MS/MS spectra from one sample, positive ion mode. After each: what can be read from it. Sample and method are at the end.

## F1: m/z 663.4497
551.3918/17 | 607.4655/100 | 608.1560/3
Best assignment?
The ion is C42H64O4P+. This scan alone may not settle the call. It comes off at 67.7 min.

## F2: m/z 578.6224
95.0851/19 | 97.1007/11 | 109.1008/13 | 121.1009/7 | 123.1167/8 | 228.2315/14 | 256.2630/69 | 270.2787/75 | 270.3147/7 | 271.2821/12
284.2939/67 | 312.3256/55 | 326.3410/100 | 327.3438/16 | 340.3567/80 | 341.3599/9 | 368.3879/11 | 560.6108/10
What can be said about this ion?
[M+H]+ of C39H79NO; a weak lead is N-octadecylhenicosanamide, CCCCCCCCCCCCCCCCCCCCC(=O)NCCCCCCCCCCCCCCCCCC or something close to it. Confidence 0.53. It comes off at 67.7 min.
Ranked candidates for C39H79NO [M+H]+: 0.24 N-octadecylhenicosanamide, CCCCCCCCCCCCCCCCCCCCC(=O)NCCCCCCCCCCCCCCCCCC; 0.03 CCCCCCCCCCCCCCCCCCCCCC(=O)NCCCCCCCCCCCCCCCCC (in silico); 0.03 CCCCCCCCCCCCCCCCCCCCCCNC(=O)CCCCCCCCCCCCCCCC (in silico); 0.70 other

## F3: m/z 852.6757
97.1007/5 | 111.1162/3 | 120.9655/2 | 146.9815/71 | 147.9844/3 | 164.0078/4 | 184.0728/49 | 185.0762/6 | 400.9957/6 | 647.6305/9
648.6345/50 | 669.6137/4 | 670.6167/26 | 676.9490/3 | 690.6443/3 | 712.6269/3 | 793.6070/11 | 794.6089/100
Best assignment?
Neutral losses: C3H9N to 793.6070. Ion formula probably C48H96NNaO7P+. Another ion of the same compound would help confirm this. Confidence 0.67. It comes off at 67.8 min.

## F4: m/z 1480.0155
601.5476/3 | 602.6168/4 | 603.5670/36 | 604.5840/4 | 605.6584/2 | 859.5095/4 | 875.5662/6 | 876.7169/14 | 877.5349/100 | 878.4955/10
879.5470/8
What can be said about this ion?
Ion formula probably C81H150NaO17P2+. This scan alone may not settle the call. Much of the strong signal is not assigned to this ion. It comes off at 67.9 min.

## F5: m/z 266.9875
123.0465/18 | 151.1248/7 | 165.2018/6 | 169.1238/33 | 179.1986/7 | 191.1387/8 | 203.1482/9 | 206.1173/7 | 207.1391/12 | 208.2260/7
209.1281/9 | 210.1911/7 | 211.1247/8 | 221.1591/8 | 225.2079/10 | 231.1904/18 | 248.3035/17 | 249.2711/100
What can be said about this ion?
Likely inorganic or metal-containing ion. This scan alone may not settle the call. Confidence 0.78. It comes off at 68.0 min.

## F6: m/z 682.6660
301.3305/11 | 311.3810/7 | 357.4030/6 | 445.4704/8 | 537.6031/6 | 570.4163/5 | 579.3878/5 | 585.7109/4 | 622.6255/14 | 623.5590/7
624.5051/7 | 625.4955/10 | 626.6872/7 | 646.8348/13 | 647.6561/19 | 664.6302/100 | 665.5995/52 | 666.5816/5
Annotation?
Likely inorganic or metal-containing ion. Confidence 0.65. It comes off at 68.2 min.

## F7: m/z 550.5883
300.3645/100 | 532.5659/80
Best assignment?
Ion formula probably C37H76NO+. This scan alone may not settle the call. It comes off at 68.2 min.

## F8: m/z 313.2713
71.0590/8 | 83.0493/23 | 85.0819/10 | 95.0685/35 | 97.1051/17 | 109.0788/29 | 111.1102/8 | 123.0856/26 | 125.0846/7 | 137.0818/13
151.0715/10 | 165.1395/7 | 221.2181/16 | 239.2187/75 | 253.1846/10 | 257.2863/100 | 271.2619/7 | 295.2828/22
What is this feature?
Ion formula probably C19H37O3+. This scan alone may not settle the call. Much of the strong signal is not assigned to this ion. It comes off at 68.3 min.

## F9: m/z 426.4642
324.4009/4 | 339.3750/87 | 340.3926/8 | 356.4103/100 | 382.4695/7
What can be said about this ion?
The ion is C28H60NO+. This scan alone may not settle the call. Much of the strong signal is not assigned to this ion. It comes off at 68.3 min.

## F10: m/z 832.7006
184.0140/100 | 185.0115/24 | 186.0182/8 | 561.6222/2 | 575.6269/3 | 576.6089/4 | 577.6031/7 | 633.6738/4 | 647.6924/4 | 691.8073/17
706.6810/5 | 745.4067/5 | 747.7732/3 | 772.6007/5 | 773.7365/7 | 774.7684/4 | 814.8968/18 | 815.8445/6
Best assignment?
Ion formula probably C48H97NO7P+. The selected precursor is its M+2 isotope peak. It comes off at 68.5 min.

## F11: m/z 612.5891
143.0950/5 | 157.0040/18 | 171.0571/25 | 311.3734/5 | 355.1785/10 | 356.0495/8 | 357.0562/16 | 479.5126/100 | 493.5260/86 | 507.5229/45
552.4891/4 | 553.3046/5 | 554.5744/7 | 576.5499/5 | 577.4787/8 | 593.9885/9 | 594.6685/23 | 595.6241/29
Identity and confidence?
Ion formula probably C38H78NO4+. It comes off at 68.6 min.

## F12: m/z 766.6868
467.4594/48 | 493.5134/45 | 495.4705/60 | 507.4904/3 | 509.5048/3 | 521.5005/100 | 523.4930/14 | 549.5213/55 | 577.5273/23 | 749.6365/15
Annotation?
The ion is C47H92NO6+. This scan alone may not settle the call. It comes off at 68.7 min.

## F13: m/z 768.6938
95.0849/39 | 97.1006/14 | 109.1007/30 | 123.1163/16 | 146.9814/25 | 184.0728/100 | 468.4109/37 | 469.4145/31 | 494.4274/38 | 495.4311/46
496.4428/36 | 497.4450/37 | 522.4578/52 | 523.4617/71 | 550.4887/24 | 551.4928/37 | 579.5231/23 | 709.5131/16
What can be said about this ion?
Low-mass fragments fit 123.1163 C9H15+, 109.1007 C8H13+, 97.1006 C7H13+, 95.0849 C7H11+. It comes off at 68.7 min.

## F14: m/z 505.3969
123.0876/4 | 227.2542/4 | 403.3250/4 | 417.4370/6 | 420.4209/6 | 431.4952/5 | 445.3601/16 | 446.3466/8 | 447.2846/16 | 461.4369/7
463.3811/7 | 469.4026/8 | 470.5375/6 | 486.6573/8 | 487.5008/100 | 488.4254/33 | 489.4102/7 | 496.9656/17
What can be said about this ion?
Ion formula probably C30H53N2O4+. This scan alone may not settle the call. It comes off at 68.8 min.

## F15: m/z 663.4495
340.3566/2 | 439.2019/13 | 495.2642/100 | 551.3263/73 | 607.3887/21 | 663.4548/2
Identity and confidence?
Neutral losses: C4H8 to 607.3887. Likely Tris(2,4-di-tert-butylphenyl)phosphate, CC(C)(C)c1ccc(OP(=O)(Oc2ccc(C(C)(C)C)cc2C(C)(C)C)Oc2ccc(C(C)(C)C)cc2C(C)(C)C)c(C(C)(C)C)c1 or a close isomer (C42H63O4P, [M+H]+). Confidence 0.75. It comes off at 68.8 min.
Ranked candidates for C42H63O4P [M+H]+: 0.40 Tris(2,4-di-tert-butylphenyl)phosphate, CC(C)(C)c1ccc(OP(=O)(Oc2ccc(C(C)(C)C)cc2C(C)(C)C)Oc2ccc(C(C)(C)C)cc2C(C)(C)C)c(C(C)(C)C)c1; 0.04 tris(3,5-ditert-butylphenyl) phosphate, CC(C)(C)c1cc(OP(=O)(Oc2cc(C(C)(C)C)cc(C(C)(C)C)c2)Oc2cc(C(C)(C)C)cc(C(C)(C)C)c2)cc(C(C)(C)C)c1; 0.56 other

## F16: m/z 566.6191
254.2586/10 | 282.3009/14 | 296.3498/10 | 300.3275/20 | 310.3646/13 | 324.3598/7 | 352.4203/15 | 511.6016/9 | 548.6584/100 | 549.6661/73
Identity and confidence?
The ion is C38H80NO+. This scan alone may not settle the call. It comes off at 68.8 min.

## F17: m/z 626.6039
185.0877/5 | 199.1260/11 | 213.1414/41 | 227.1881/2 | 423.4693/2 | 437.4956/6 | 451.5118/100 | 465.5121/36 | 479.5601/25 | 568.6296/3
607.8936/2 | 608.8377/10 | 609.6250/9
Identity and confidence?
Likely inorganic or metal-containing ion. Confidence 0.65. It comes off at 68.9 min.

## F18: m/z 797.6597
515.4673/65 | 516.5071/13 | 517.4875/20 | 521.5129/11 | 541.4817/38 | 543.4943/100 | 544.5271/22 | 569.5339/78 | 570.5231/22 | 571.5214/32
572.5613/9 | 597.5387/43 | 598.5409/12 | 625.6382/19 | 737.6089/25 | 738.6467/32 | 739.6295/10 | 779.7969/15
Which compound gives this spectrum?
The ion is C49H90NaO6+. This scan alone may not settle the call. It comes off at 68.9 min.

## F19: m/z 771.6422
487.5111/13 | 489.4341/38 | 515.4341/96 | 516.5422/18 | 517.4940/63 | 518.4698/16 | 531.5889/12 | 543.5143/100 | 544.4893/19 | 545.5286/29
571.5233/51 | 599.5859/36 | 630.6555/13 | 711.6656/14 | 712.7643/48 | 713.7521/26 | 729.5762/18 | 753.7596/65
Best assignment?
The ion is C47H88NaO6+. This scan alone may not settle the call. It comes off at 68.9 min.

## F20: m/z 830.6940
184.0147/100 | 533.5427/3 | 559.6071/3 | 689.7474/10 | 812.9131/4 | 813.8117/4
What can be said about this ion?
Tentatively the lipid PC O-40:1 (C48H96NO7P, [M+H]+). Confidence 0.61. It comes off at 69.0 min.

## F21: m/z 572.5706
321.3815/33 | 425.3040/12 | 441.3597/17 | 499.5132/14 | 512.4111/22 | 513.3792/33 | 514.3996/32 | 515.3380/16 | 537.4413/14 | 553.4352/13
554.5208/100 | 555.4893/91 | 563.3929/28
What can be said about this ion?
Ion formula probably C37H75NNaO+. Another ion of the same compound would help confirm this. It comes off at 69.0 min.

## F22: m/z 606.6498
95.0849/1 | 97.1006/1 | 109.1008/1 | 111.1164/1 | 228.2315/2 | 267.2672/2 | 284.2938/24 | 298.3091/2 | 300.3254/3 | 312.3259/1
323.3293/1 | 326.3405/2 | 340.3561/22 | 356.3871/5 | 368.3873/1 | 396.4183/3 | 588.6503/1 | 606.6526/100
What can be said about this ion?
Fragments: 356.3871 C23H50NO+, 340.3561 C22H46NO+, 300.3254 C19H42NO+, 284.2938 C18H38NO+. Ion formula probably C41H84NO+. Confidence 0.67. It comes off at 69.0 min.
Ranked candidates for C41H83NO [M+H]+: 0.07 CCCCCCCCCCCCCCCCCCCCCC(=O)NCCCCCCCCCCCCCCCCCCC (in silico); 0.05 CCCCCCCCCCCCCCCCCCCCCCCNC(=O)CCCCCCCCCCCCCCCCC (in silico); 0.88 other

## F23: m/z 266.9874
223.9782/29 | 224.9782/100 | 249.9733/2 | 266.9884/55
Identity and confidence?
Likely inorganic or metal-containing ion. Confidence 0.80. It comes off at 69.1 min.

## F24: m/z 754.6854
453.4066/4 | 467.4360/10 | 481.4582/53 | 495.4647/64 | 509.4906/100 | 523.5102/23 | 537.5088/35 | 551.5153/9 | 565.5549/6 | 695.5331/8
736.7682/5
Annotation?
Main product ions: 565.5549 C37H73O3+, 509.4906 C33H65O3+, 481.4582 C31H61O3+. Ion formula probably C46H92NO6+. Confidence 0.59. It comes off at 69.1 min.

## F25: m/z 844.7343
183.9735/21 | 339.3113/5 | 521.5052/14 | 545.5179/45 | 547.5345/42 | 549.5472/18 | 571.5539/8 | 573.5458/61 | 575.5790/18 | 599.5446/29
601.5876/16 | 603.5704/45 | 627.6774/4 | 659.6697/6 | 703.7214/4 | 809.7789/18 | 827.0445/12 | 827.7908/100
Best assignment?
Ion formula probably C53H98NO6+. It comes off at 69.2 min.

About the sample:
Sample origin: Homo sapiens
MS platform: LTQ Orbitrap Velos
Study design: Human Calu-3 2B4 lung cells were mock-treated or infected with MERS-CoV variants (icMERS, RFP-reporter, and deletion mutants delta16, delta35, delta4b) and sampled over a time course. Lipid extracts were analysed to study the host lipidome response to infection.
Material: Calu-3 2B4 cells
Treatment: mock infection
Time: 24 hours
Method: lipidomics, positive mode
Data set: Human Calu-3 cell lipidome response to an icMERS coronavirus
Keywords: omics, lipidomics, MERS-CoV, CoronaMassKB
